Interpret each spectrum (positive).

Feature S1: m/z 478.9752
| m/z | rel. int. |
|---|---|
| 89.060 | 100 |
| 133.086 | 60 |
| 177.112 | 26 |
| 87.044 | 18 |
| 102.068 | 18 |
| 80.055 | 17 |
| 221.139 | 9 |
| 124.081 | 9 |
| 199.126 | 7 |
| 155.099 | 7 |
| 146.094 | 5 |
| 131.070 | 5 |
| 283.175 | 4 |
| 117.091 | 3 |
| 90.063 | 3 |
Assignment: Fragments with one fitting formula: 133.086 C6H13O3+, 89.060 C4H9O2+, 87.044 C4H7O2+. Possible markers: 133.086 (polyethylene glycol unit), 89.060 (polyethylene glycol unit). It comes off at 6.2 min.

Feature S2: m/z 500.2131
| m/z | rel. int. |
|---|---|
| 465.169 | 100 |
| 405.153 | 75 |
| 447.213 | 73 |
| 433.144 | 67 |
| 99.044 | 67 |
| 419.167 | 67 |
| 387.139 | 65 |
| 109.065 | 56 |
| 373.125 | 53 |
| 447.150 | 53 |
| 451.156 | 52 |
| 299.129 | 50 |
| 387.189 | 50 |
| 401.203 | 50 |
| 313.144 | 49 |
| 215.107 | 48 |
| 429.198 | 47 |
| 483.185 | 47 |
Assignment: The ion is C23H34NO11+. This scan alone may not settle the call. It comes off at 6.2 min.
Assigned peaks: m/z 99.044 C5H7O2+; m/z 109.065 C7H9O+; m/z 215.107 C14H15O2+; m/z 387.189 C18H29NO8+•; m/z 483.185 C23H31O11+ (loss of NH3)

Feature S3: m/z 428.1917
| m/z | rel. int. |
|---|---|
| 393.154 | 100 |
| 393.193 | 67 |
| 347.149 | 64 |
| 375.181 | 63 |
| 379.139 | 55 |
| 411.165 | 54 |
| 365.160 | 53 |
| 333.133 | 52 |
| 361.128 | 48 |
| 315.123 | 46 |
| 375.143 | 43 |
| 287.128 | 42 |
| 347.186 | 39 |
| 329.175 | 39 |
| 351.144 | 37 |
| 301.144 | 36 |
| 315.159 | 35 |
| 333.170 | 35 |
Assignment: Likely formula C20H26O9 ([M+NH4]+, ion C20H30NO9+). It comes off at 6.4 min.
Assigned peaks: m/z 287.128 C17H19O4+ (loss of C3H11NO5); m/z 301.144 C18H21O4+ (loss of C2H9NO5); m/z 315.123 C18H19O5+ (loss of C2H11NO4); m/z 315.159 C19H23O4+ (loss of CH7NO5); m/z 333.133 C18H21O6+ (loss of C2H9NO3); m/z 333.170 C19H25O5+ (loss of CH5NO4); m/z 347.149 C19H23O6+ (loss of CH7NO3); m/z 351.144 C18H23O7+ (loss of C2H7NO2); m/z 361.128 C19H21O7+ (loss of CH9NO2); m/z 365.160 C19H25O7+ (loss of CH5NO2); m/z 379.139 C19H23O8+ (loss of CH7NO); m/z 411.165 C20H27O9+ (loss of NH3)

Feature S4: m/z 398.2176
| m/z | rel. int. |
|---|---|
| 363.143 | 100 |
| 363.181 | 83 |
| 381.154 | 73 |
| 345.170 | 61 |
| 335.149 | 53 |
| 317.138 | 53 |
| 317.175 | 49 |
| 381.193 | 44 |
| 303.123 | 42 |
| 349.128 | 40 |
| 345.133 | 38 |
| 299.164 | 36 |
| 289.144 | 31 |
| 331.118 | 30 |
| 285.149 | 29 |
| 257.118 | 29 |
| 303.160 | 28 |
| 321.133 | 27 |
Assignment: Likely formula C20H28O7 ([M+NH4]+, ion C20H32NO7+). It comes off at 6.4 min.
Assigned peaks: m/z 285.149 C18H21O3+ (loss of C2H11NO4); m/z 289.144 C17H21O4+ (loss of C3H11NO3); m/z 299.164 C19H23O3+ (loss of CH9NO4); m/z 303.123 C17H19O5+ (loss of C3H13NO2); m/z 303.160 C18H23O4+ (loss of C2H9NO3); m/z 317.138 C18H21O5+ (loss of C2H11NO2); m/z 317.175 C19H25O4+ (loss of CH7NO3); m/z 321.133 C17H21O6+ (loss of C3H11NO); m/z 335.149 C18H23O6+ (loss of C2H9NO); m/z 345.170 C20H25O5+ (loss of 2 H2O + NH3); m/z 363.181 C20H27O6+ (loss of H2O + NH3)

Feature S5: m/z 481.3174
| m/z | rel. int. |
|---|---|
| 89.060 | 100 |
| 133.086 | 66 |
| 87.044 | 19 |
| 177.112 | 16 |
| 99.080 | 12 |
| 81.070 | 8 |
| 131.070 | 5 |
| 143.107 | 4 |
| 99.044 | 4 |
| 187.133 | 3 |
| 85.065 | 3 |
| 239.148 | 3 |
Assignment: Candidate ion formulas, none certain: C27H45O7+ (score 0.15, explains 83%). Fragments with one fitting formula: 133.086 C6H13O3+, 99.080 C6H11O+, 89.060 C4H9O2+, 87.044 C4H7O2+, 81.070 C6H9+. Possible markers: 133.086 (polyethylene glycol unit), 89.060 (polyethylene glycol unit). It comes off at 6.2 min.

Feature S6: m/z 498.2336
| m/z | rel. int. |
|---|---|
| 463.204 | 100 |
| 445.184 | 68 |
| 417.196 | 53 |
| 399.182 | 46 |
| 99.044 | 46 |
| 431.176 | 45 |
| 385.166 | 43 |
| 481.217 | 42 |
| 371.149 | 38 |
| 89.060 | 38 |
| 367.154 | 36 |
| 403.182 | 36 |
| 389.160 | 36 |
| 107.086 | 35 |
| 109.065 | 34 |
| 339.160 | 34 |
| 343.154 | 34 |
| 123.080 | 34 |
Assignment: Likely formula C24H32O10 ([M+NH4]+, ion C24H36NO10+). It comes off at 6.4 min.
Assigned peaks: m/z 89.060 C4H9O2+; m/z 99.044 C5H7O2+; m/z 107.086 C8H11+; m/z 109.065 C7H9O+; m/z 123.080 C8H11O+; m/z 339.160 C21H23O4+ (loss of C3H13NO6); m/z 367.154 C22H23O5+ (loss of C2H13NO5); m/z 371.149 C21H23O6+ (loss of C3H13NO4); m/z 389.160 C21H25O7+ (loss of C3H11NO3)

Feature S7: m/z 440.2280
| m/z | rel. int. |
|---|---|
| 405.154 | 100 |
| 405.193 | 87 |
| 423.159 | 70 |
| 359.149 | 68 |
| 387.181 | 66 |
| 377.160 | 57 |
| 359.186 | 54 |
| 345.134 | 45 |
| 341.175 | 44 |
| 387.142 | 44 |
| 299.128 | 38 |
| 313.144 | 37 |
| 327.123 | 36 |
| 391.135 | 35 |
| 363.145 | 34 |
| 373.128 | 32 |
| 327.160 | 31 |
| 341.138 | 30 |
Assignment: Likely formula C22H30O8 ([M+NH4]+, ion C22H34NO8+). It comes off at 6.2 min.
Assigned peaks: m/z 313.144 C19H21O4+ (loss of C3H13NO4); m/z 327.123 C19H19O5+ (loss of C3H15NO3); m/z 327.160 C20H23O4+ (loss of C2H11NO4); m/z 341.138 C20H21O5+ (loss of C2H13NO3); m/z 341.175 C21H25O4+ (loss of CH9NO4); m/z 345.134 C19H21O6+ (loss of C3H13NO2); m/z 359.149 C20H23O6+ (loss of C2H11NO2); m/z 359.186 C21H27O5+ (loss of CH7NO3); m/z 363.145 C19H23O7+ (loss of C3H11NO); m/z 377.160 C20H25O7+ (loss of C2H9NO); m/z 387.181 C22H27O6+ (loss of 2 H2O + NH3)

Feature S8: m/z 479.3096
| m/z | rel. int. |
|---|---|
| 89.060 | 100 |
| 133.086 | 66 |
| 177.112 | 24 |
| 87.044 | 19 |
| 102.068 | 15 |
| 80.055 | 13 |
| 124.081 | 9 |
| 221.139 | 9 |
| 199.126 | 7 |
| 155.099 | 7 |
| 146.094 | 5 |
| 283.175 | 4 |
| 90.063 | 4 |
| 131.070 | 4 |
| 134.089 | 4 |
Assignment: Fragments with one fitting formula: 133.086 C6H13O3+, 89.060 C4H9O2+, 87.044 C4H7O2+. Possible markers: 133.086 (polyethylene glycol unit), 89.060 (polyethylene glycol unit). It comes off at 6.2 min.

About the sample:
Source given for the study: environmental samples
Instrument: Q Exactive
Study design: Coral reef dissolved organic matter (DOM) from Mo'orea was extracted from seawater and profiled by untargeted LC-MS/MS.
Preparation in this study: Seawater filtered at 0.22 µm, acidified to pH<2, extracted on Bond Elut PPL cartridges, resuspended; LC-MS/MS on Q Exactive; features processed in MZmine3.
Material: seawater DOM (PPL extract)
Method: Q Exactive LC-MS/MS, PPL extract
Setting: coral reef, Mo'orea
Data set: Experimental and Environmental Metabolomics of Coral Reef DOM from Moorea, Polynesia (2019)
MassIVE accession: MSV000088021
